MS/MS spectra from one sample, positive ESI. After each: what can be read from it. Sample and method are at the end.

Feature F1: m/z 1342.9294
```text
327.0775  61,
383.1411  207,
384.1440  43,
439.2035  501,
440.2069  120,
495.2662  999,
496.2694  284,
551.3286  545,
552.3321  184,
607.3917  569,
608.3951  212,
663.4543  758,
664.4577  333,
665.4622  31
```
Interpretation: Ion formula probably C84H130NO8P2+. This ion alone may not settle the call. Some main peaks are unassigned, so the spectrum may be mixed. It comes off at 5.9 min.

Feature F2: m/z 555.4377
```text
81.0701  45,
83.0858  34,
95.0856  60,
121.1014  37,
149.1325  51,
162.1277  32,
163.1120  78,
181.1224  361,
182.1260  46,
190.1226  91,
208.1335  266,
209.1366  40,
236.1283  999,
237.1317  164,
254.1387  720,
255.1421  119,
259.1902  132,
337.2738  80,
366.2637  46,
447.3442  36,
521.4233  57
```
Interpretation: Low-mass fragments fit 163.1120 C11H15O+, 149.1325 C11H17+, 95.0856 C7H11+. It comes off at 5.9 min.

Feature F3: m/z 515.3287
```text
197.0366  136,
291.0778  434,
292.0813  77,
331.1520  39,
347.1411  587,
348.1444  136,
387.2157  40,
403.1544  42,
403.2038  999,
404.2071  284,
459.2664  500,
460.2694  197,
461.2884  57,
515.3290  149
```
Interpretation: Likely formula C31H47O4P ([M+H]+, ion C31H48O4P+). Estimated probability 0.89. It comes off at 5.9 min.
Ranked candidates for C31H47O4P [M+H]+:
  CC(=O)CP(=O)(Oc1ccc(C(C)(C)C)cc1C(C)(C)C)Oc1ccc(C(C)(C)C)cc1C(C)(C)C (in silico): 0.06
  CC(C)(C)c1cc2c(c(C(C)(C)C)c1)OP(=O)(O)Oc1c(cc(C(C)(C)C)cc1C(C)(C)C)CCC2: 0.06
  other: 0.88
Fragment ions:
  515.3290: precursor
  459.2664: C27H40O4P+ (C4H8 lost)
  403.2038: C23H32O4P+
  347.1411: C19H24O4P+
  291.0778: C15H16O4P+
  197.0366: C9H10O3P+

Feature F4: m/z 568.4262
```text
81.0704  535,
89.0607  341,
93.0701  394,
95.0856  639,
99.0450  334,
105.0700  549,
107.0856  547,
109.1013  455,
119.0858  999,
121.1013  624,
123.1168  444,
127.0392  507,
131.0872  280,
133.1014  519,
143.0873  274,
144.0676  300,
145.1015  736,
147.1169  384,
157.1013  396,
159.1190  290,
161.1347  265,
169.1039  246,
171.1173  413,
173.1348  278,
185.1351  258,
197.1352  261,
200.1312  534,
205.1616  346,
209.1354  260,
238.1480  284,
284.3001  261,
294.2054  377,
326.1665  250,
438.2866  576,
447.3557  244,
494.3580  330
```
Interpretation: Low-mass fragments fit 171.1173 C13H15+, 157.1013 C12H13+, 147.1169 C11H15+, 145.1015 C11H13+, 133.1014 C10H13+, 127.0392 C6H7O3+, 123.1168 C9H15+, 121.1013 C9H13+, 119.0858 C9H11+, 109.1013 C8H13+, 107.0856 C8H11+, 105.0700 C8H9+, 95.0856 C7H11+, 93.0701 C7H9+, 81.0704 C6H9+. It comes off at 5.9 min.

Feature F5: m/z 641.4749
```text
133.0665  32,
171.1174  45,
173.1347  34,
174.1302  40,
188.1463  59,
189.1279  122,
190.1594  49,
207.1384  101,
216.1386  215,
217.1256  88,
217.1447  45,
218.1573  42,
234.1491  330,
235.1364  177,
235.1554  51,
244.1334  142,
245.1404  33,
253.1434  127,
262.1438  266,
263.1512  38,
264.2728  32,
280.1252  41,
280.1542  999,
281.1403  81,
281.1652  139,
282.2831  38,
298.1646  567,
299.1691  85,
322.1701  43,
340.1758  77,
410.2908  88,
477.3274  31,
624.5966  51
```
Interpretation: Ion formula probably C35H65N2O8+. Estimated probability 0.67. It comes off at 5.9 min.
Fragment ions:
  410.2908: C23H40NO5+
  340.1758: C17H26NO6+
  298.1646: C15H24NO5+
  281.1652: C18H21N2O+
  280.1542: C15H22NO4+
  262.1438: C15H20NO3+
  253.1434: C14H21O4+
  244.1334: C15H18NO2+
  235.1364: C17H17N+•
  234.1491: C14H20NO2+
  216.1386: C14H18NO+
  207.1384: C13H19O2+
  190.1594: C13H20N+
  189.1279: C13H17O+
  171.1174: C13H15+

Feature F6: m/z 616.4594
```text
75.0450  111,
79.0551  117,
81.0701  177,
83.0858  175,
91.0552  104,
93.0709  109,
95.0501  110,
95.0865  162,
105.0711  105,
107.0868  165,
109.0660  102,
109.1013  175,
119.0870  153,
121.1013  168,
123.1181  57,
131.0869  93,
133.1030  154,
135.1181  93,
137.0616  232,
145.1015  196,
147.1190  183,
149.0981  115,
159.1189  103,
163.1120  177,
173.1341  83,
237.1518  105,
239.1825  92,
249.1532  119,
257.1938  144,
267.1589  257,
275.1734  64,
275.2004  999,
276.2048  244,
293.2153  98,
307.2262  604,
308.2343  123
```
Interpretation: Low-mass fragments fit 163.1120 C11H15O+, 145.1015 C11H13+, 121.1013 C9H13+, 109.1013 C8H13+, 83.0858 C6H11+, 81.0701 C6H9+. It comes off at 5.9 min.

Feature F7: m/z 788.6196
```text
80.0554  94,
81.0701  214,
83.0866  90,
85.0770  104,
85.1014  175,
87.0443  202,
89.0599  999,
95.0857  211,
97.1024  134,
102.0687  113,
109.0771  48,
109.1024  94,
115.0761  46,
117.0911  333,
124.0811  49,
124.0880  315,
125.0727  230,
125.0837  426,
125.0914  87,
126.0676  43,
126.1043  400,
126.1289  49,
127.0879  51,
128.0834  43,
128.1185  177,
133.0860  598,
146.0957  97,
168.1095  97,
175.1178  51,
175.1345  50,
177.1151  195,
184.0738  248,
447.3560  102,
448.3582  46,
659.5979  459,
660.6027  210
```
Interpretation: Low-mass fragments fit 133.0860 C6H13O3+, 117.0911 C6H13O2+, 95.0857 C7H11+, 89.0599 C4H9O2+, 87.0443 C4H7O2+, 85.1014 C6H13+, 81.0701 C6H9+. It comes off at 5.9 min.

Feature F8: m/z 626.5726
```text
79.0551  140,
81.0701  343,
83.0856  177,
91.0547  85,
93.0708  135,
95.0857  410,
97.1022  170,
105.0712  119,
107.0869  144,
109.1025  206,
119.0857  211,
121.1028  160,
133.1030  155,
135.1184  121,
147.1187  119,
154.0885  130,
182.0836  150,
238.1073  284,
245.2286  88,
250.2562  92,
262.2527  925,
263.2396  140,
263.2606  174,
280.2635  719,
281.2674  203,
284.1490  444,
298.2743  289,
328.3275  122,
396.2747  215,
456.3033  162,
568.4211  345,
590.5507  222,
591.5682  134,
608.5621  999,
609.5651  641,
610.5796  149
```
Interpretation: Likely formula C38H75NO5 ([M+H]+, ion C38H76NO5+). Estimated probability 0.95. It comes off at 5.9 min.
Fragment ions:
  608.5621: C38H74NO4+ (H2O lost)
  590.5507: C38H72NO3+ (2 H2O lost)
  298.2743: C18H36NO2+
  280.2635: C18H34NO+
  262.2527: C18H32N+
  119.0857: C9H11+
  97.1022: C7H13+
  95.0857: C7H11+
  93.0708: C7H9+
  91.0547: C7H7+
  83.0856: C6H11+
  81.0701: C6H9+
  79.0551: C6H7+

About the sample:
Source: Zea mays
Instrument: Q-Exactive
Preparation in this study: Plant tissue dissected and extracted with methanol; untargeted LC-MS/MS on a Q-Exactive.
Material: corn plant tissue
Treatment: untreated control
Extract: methanol
Dataset: Corn-Bacillus Interaction V
Keywords: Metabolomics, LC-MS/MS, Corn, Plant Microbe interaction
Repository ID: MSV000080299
